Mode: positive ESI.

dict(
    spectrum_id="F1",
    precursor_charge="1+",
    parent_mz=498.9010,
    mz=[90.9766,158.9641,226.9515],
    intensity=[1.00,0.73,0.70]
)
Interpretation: Reads as salt cluster ion (C7H3O10F6Na6+). tR 709 s.

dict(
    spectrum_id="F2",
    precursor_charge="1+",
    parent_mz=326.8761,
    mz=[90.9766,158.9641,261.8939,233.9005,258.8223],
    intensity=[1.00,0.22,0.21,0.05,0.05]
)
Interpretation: Reads as salt cluster ion (C2H6O6Cl2Na4K+). tR 702 s.

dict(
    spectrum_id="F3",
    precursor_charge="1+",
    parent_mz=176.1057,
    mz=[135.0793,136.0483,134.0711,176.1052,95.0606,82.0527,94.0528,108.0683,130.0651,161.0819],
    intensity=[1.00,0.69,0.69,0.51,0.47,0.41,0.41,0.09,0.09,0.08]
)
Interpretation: By mass alone: 161.0819 C8H9N4+, 134.0711 C7H8N3+, 130.0651 C9H8N+. tR 700 s.

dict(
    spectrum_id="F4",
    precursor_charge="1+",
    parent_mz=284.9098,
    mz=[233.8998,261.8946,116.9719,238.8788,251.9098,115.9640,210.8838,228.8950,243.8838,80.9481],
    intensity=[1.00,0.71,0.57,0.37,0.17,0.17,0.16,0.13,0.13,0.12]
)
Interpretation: Likely inorganic or metal-containing ion. tR 710 s.

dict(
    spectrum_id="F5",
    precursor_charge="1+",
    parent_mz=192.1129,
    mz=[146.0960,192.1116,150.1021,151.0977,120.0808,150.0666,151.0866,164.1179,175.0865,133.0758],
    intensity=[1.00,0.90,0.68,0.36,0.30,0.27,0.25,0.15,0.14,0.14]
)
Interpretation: Ion formula C10H14N3O+; adduct and structure open. tR 703 s.
Peak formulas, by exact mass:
- 120.0808 C8H10N+
- 133.0758 C8H9N2+
- 150.0666 C7H8N3O+
- 150.1021 C8H12N3+
- 151.0866 C8H11N2O+
- 164.1179 C9H14N3+
- 175.0865 C10H11N2O+
- 192.1116 C10H14N3O+ (precursor)

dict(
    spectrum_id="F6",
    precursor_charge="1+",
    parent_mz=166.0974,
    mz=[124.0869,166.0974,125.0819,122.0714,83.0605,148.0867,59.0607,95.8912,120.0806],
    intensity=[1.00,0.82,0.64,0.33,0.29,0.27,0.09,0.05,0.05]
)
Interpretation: C8H12N3O+; most likely C8H11N3O as [M+H]+. No structure assigned. tR 695 s.
Possible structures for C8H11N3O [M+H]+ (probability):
- N-(2,5-dimethylpyrimidin-4-yl)acetamide, CC(=O)Nc1nc(C)ncc1C (in silico): 0.09
- CC(=O)Nc1cnc(C)nc1C (in silico): 0.04
- CC(=O)Nc1nc(C)cnc1C (in silico): 0.04
- something else: 0.83
Peak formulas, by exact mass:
- 59.0607 C2H7N2+
- 83.0605 C4H7N2+
- 122.0714 C6H8N3+
- 124.0869 C6H10N3+
- 148.0867 C8H10N3+
- 166.0974 C8H12N3O+ (precursor)

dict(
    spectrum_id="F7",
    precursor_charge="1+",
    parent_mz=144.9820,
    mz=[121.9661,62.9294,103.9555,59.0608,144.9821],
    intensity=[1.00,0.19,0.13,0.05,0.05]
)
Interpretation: Likely inorganic or metal-containing ion. tR 707 s.

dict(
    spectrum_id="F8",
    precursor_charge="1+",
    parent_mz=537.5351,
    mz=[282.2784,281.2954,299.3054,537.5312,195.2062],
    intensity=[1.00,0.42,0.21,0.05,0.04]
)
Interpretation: Likely N-[2-(hexadecanoylamino)ethyl]hexadecanamide, CCCCCCCCCCCCCCCC(=O)NCCNC(=O)CCCCCCCCCCCCCCC or a close isomer (C34H68N2O2, [M+H]+). tR 694 s.
Possible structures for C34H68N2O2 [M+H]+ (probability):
- N-[2-(hexadecanoylamino)ethyl]hexadecanamide, CCCCCCCCCCCCCCCC(=O)NCCNC(=O)CCCCCCCCCCCCCCC: 0.72
- 2-hexyl-N-[2-(2-hexyldecanoylamino)ethyl]decanamide, CCCCCCCCC(CCCCCC)C(=O)NCCNC(=O)C(CCCCCC)CCCCCCCC: 0.04
- something else: 0.24
Peak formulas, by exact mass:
- 281.2954 C18H37N2+
- 282.2784 C18H36NO+
- 299.3054 C18H39N2O+
- 537.5312 C34H69N2O2+ (precursor)

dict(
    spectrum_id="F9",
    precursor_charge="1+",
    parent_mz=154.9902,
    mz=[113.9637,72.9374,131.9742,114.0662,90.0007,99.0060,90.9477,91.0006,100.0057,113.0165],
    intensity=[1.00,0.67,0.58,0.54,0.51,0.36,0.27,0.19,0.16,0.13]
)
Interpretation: Reads as iron adduct ion (FeC4H7N2O+). This scan alone may not settle the call. tR 710 s.

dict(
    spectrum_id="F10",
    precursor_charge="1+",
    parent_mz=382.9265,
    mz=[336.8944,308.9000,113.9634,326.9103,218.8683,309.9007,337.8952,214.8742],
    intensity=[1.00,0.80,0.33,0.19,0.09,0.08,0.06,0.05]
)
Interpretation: Likely inorganic or metal-containing ion. tR 711 s.

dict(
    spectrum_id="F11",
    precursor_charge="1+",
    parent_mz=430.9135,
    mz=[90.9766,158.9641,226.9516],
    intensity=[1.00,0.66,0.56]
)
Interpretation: Reads as salt cluster ion (C6H6O12Na7+). tR 708 s.

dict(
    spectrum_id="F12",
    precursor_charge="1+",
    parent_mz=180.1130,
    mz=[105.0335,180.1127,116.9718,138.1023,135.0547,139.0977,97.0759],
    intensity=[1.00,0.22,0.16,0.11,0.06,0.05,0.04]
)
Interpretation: C9H14N3O+; most likely C9H13N3O as [M+H]+. No structure assigned. tR 703 s.
Peak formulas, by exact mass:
- 97.0759 C5H9N2+
- 105.0335 C7H5O+
- 135.0547 C7H7N2O+
- 138.1023 C7H12N3+
- 180.1127 C9H14N3O+ (precursor)

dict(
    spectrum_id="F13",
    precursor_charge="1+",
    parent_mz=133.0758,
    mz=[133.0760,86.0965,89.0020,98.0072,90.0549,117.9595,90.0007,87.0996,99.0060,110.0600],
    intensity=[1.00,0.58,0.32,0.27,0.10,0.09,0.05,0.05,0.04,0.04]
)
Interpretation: Best ion formula, uncertain: C8H9N2+. Another ion of the same compound would help confirm this. Much of the strong signal is not assigned to this ion. tR 706 s.

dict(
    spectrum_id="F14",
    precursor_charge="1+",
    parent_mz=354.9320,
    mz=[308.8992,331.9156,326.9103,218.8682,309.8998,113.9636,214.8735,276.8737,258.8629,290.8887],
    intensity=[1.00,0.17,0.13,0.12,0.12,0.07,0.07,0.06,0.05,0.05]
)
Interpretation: Likely inorganic or metal-containing ion. tR 710 s.

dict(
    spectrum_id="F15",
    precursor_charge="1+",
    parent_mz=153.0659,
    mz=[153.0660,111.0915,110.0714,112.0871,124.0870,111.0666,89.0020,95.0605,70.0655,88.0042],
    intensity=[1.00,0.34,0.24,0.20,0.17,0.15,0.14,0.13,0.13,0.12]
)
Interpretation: Best ion formula, uncertain: C7H9N2O2+. tR 702 s.

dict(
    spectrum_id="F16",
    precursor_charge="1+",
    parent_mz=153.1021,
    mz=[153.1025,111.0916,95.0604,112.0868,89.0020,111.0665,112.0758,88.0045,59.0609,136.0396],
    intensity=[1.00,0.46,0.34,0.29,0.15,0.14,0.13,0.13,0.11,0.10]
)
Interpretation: C8H13N2O+; most likely C8H12N2O as [M+H]+. No structure assigned. This scan alone may not settle the call. tR 701 s.
Peak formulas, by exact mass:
- 59.0609 C2H7N2+
- 95.0604 C5H7N2+
- 111.0916 C6H11N2+
- 112.0758 C6H10NO+
- 153.1025 C8H13N2O+ (precursor)

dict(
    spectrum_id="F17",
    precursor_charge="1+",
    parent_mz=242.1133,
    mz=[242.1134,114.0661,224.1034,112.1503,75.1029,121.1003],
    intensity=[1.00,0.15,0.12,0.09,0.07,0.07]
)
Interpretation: C10H16N3O4+; most likely C10H15N3O4 as [M+H]+. No structure assigned. tR 687 s.
Peak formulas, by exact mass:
- 114.0661 C4H8N3O+
- 121.1003 C9H13+
- 224.1034 C10H14N3O3+
- 242.1134 C10H16N3O4+ (precursor)

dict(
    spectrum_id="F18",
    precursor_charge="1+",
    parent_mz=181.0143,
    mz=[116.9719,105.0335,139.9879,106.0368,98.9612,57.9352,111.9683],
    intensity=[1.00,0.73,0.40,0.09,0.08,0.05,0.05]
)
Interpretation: Likely inorganic or metal-containing ion. tR 711 s.

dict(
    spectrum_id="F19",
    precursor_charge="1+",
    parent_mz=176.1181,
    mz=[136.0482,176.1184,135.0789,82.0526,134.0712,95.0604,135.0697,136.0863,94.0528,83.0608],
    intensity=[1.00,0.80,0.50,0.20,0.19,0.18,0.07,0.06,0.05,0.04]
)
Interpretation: Best ion formula, uncertain: C10H14N3+. tR 701 s.
Peak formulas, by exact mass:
- 83.0608 C4H7N2+
- 95.0604 C5H7N2+
- 134.0712 C7H8N3+
- 135.0789 C7H9N3+•
- 136.0863 C7H10N3+
- 176.1184 C10H14N3+ (precursor)

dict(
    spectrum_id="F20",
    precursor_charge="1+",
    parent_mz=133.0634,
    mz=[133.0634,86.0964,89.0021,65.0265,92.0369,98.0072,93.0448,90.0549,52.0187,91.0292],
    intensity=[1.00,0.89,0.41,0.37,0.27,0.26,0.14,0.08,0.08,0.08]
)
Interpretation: By mass alone: 93.0448 C5H5N2+, 91.0292 C5H3N2+, 86.0964 C5H12N+. Often a marker: 86.0964 (leucine or isoleucine immonium); isomers are possible. tR 697 s.

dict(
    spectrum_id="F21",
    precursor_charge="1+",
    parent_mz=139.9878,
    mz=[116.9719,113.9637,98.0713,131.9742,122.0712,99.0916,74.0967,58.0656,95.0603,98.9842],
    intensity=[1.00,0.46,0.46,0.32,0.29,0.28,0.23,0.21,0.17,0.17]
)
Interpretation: Likely inorganic or metal-containing ion. This scan alone may not settle the call. tR 709 s.

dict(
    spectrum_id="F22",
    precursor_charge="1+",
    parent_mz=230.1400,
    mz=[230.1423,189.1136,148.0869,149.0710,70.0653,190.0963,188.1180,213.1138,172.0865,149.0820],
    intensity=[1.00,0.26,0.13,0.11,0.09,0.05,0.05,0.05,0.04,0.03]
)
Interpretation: Losses from the precursor: NH3 to 213.1138. By mass alone: 172.0865 C10H10N3+, 149.0820 C7H9N4+, 148.0869 C8H10N3+, 70.0653 C4H8N+. Often a marker: 70.0653 (proline immonium); isomers are possible. tR 704 s.

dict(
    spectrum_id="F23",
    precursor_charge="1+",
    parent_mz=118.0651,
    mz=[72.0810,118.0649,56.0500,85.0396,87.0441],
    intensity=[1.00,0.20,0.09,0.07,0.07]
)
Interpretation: Ion formula C8H8N+; adduct and structure open. This scan alone may not settle the call. Much of the strong signal is not assigned to this ion. tR 691 s.

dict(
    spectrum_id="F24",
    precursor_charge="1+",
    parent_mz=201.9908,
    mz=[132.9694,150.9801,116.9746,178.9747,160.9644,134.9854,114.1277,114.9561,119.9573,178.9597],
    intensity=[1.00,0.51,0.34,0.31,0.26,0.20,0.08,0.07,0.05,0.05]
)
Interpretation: Likely inorganic or metal-containing ion. tR 711 s.

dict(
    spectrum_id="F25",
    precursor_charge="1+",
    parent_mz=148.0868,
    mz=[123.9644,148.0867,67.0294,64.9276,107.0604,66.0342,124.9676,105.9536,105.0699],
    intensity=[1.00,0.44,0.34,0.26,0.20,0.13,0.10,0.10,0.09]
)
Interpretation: Best ion formula, uncertain: C8H10N3+. Much of the strong signal is not assigned to this ion. tR 690 s.

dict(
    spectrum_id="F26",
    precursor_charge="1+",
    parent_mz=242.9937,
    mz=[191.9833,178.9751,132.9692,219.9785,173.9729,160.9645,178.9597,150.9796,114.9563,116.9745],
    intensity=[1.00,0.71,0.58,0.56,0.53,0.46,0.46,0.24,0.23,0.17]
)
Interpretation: Likely inorganic or metal-containing ion. tR 710 s.

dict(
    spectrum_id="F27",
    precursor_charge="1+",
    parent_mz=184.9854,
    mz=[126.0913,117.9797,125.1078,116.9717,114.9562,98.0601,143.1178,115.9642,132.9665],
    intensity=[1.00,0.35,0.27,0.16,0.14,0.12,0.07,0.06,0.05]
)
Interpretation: Likely inorganic or metal-containing ion. tR 695 s.

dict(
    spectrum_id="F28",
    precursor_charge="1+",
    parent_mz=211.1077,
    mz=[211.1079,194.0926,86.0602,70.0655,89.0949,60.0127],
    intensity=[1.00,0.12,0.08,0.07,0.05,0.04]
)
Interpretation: Ion formula C10H15N2O3+; adduct and structure open. This scan alone may not settle the call. tR 698 s.

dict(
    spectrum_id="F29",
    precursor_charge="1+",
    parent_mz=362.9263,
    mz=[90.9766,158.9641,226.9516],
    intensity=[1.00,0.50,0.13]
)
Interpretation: Reads as salt cluster ion (C5H5O10Na6+). tR 708 s.

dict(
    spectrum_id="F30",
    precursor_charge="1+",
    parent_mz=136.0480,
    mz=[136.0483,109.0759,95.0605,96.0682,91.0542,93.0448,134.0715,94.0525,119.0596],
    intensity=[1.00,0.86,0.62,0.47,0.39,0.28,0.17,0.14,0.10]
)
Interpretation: Not annotated. tR 700 s.

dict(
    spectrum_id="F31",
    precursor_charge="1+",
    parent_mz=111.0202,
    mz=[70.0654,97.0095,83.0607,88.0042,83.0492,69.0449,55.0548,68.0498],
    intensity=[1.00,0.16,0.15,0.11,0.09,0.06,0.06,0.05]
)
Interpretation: No annotation. tR 692 s.

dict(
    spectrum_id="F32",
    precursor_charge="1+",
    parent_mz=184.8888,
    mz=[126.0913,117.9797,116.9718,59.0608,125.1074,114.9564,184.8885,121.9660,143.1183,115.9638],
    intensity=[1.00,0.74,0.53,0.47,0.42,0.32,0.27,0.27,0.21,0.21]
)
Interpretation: Not annotated. tR 707 s.

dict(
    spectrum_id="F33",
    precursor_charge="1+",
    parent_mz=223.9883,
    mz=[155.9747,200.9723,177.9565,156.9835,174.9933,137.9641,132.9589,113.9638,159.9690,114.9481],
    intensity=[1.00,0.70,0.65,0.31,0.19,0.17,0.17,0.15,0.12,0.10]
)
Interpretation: Likely inorganic or metal-containing ion. tR 707 s.

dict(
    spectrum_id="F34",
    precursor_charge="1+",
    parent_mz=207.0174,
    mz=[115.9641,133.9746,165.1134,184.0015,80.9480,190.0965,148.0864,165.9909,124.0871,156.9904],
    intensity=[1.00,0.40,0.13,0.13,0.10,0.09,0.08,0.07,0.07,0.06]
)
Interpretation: Not annotated. tR 709 s.

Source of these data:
Organism: Homo sapiens
Instrument: Q Exactive
Study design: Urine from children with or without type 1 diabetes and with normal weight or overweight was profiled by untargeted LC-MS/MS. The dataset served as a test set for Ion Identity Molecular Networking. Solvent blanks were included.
Material: urine
Clinical group: type 1 diabetes, overweight
Method: C18 RP-UHPLC, positive mode, Q Exactive
Project: IIN - Seed Urine Data
Keywords: Urine, Diabetes, Human
